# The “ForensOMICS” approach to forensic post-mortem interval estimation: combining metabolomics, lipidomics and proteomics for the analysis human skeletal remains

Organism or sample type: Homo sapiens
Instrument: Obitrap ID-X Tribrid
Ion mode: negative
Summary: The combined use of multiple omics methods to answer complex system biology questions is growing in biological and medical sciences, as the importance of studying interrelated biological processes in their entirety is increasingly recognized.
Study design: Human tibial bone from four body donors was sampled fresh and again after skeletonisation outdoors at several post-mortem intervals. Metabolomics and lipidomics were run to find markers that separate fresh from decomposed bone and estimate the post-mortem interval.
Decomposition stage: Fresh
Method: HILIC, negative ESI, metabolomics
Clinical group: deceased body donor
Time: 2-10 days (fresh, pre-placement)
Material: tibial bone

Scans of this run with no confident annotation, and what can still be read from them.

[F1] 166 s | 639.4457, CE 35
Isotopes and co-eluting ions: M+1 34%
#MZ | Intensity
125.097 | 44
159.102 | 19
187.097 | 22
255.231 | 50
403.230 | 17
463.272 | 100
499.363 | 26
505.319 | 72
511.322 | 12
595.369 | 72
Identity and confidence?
The ion is C36H63O9-. This scan alone may not settle the call. Much of the strong signal is not assigned to this ion.

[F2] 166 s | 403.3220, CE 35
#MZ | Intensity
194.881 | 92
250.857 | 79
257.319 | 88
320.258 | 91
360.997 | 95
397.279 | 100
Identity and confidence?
Best ion formula, uncertain: C26H43O3-. This ion alone may not settle the call. Much of the strong signal is not assigned to this ion. The spectrum may be mixed.

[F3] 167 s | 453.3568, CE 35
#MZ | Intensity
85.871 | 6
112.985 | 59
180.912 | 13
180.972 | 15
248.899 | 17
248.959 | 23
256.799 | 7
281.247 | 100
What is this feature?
Best ion formula, uncertain: C27H49O5-. This ion alone may not settle the call. Much of the strong signal is not assigned to this ion. The spectrum may be mixed.

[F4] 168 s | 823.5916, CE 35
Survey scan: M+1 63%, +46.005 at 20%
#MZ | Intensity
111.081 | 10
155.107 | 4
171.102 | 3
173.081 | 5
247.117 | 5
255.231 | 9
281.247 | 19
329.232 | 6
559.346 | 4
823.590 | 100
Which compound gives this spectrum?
Ion C47H83O11-, likely [M-H]- of C47H84O11; structure open.
Peak assignments: 111.081 C7H11O-; 155.107 C9H15O2-; 171.102 C9H15O3-; 173.081 C8H13O4-; 247.117 C11H19O6-; 255.231 C16H31O2-; 281.247 C18H33O2-; 329.232 C18H33O5-; 559.346 C29H51O10-; 823.590 C47H83O11- precursor

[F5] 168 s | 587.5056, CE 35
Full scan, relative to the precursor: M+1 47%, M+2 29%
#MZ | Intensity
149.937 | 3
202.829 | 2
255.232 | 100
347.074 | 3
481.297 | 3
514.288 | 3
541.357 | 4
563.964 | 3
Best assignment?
Ion C38H67O4-, likely [M-H]- of C38H68O4; structure open.
Chance of each structure for C38H68O4 [M-H]-: 9-hexadecanoyloxydocosa-10,13,16-trienoic acid, CCCCCC=CCC=CCC=CC(CCCCCCCC(=O)O)OC(=O)CCCCCCCCCCCCCCC 0.29; not listed 0.71
Peak assignments: 255.232 C16H31O2-

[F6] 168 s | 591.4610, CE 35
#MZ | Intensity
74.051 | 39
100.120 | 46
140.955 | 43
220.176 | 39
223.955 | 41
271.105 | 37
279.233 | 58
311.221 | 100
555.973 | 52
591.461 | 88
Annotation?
Best ion formula, uncertain: C36H63O6-.

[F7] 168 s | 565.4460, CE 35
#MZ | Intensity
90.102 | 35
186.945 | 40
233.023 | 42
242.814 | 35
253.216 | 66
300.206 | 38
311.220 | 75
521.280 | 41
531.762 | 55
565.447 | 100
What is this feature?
Best ion formula, uncertain: C34H61O6-. This scan alone may not settle the call. The spectrum may be mixed.

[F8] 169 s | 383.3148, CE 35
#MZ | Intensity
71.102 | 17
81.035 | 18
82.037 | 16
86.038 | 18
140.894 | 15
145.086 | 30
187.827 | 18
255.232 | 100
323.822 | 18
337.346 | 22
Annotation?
Best ion formula, uncertain: C23H43O4-.
Peak assignments: 81.035 C5H5O-; 145.086 C7H13O3-; 255.232 C16H31O2- (loss of C7H12O2)

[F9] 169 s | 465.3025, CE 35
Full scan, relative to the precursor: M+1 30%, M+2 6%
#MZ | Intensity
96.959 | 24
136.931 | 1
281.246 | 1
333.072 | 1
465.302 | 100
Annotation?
Ion C27H45O4S-, likely [M-H]- of C27H46O4S; structure open. Class: Steroids and steroid derivatives.
Chance of each structure for C27H46O4S [M-H]-: cholesterol sulfate, CC(C)CCCC(C)C1CCC2C3CC=C4CC(OS(=O)(=O)O)CCC4(C)C3CCC12C 0.32; CC(C)CCCC(C)C1CCC2C3CC=C4C(OS(=O)(=O)O)CCCC4(C)C3CCC12C 0.09; CC(C)CCCC(C)C1CCC2C3CC=C4CCCC(OS(=O)(=O)O)C4(C)C3CCC12C 0.09; CC(CCC(C)(C)C)C1CCC2C3CC=C4CC(OS(=O)(=O)O)CCC4(C)C3CCC12C 0.09; CC(C)CCCC(C)C1CC2C3CC=C4CC(OS(=O)(=O)O)CCC4(C)C3CCC2(C)C1 0.07; not listed 0.34
Peak assignments: 96.959 HO4S-; 465.302 C27H45O4S- precursor

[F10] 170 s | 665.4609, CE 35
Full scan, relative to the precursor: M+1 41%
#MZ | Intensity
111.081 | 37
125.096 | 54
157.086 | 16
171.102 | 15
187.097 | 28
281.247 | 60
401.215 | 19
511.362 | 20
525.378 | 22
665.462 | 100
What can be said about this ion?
Best ion formula, uncertain: C38H65O9-.
Peak assignments: 111.081 C7H11O-; 125.096 C8H13O-; 157.086 C8H13O3-; 171.102 C9H15O3-; 187.097 C9H15O4-; 281.247 C18H33O2-; 401.215 C20H33O8-; 511.362 C29H51O7- (loss of C9H14O2); 525.378 C30H53O7- (loss of C8H12O2); 665.462 C38H65O9- precursor

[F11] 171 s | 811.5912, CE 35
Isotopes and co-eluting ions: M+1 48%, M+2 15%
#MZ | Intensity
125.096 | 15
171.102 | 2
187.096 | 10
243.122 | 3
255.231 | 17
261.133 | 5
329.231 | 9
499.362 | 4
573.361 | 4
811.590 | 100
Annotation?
Ion C46H83O11-, likely [M-H]- of C46H84O11; structure open.
Peak assignments: 125.096 C8H13O-; 171.102 C9H15O3-; 187.096 C9H15O4-; 243.122 C12H19O5-; 255.231 C16H31O2-; 261.133 C12H21O6-; 329.231 C18H33O5-; 499.362 C28H51O7-; 573.361 C30H53O10-; 811.590 C46H83O11- precursor

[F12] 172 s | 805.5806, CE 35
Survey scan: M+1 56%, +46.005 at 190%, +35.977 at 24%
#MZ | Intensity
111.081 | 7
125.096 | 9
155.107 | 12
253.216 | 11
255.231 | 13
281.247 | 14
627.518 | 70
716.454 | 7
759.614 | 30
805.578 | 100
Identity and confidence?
Best ion formula, uncertain: C47H81O10-. This ion alone may not settle the call.
Peak assignments: 111.081 C7H11O-; 125.096 C8H13O-; 155.107 C9H15O2-; 253.216 C16H29O2-; 255.231 C16H31O2-; 281.247 C18H33O2-; 627.518 C37H71O7- (loss of C10H10O3); 805.578 C47H81O10- precursor

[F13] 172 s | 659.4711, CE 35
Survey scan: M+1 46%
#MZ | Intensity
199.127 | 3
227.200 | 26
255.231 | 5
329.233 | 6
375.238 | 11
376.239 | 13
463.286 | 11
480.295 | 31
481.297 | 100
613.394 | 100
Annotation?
Best ion formula, uncertain: C36H67O10-.
Peak assignments: 227.200 C14H27O2-; 255.231 C16H31O2-; 329.233 C18H33O5-; 375.238 C19H35O7-; 463.286 C23H43O9- (loss of C13H24O); 481.297 C23H45O10- (loss of C13H22)

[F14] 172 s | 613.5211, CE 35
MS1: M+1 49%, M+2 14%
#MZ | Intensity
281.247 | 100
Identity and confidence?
Best ion formula, uncertain: C40H69O4-.
Peak assignments: 281.247 C18H33O2-

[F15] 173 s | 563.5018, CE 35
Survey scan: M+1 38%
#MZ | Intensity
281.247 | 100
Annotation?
Best ion formula, uncertain: C36H67O4-.
Peak assignments: 281.247 C18H33O2-
